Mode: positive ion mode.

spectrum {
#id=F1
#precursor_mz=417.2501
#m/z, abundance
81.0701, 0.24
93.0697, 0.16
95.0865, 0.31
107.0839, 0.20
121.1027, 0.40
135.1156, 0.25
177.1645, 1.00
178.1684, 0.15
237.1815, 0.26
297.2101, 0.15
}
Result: Ion formula probably C21H37O8+. This scan alone may not settle the call. (p = 0.70). Retention 4.3 min.
Peaks:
m/z 177.1645 C13H21+
m/z 95.0865 C7H11+
m/z 93.0697 C7H9+
m/z 81.0701 C6H9+

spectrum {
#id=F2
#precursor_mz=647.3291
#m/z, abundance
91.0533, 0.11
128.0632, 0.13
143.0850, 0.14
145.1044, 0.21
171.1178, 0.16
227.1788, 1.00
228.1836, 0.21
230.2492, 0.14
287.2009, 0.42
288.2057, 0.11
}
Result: Ion formula probably C31H51O14+. This ion alone may not settle the call. Retention 4.3 min.

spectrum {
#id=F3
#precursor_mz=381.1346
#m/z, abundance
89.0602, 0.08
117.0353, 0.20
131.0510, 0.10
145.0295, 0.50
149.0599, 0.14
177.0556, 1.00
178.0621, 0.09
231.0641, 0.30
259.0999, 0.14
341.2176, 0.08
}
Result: Small ions: 89.0602 C4H9O2+. Formula: undetermined. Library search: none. Retention 4.3 min.

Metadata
Source: Homo sapiens
Instrument: maXis
Preparation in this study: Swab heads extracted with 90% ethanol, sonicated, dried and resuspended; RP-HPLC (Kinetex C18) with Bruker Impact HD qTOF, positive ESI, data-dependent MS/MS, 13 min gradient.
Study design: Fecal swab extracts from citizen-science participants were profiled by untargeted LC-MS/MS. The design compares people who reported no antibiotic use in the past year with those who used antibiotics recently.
This injection: extract: 90% ethanol; method: RP C18 LC-MS/MS positive, maXis qTOF; material: feces (swab extract)
Title: AMG 500 antibiotics 09222016
Keywords: Fecal, American Gut, antibiotic
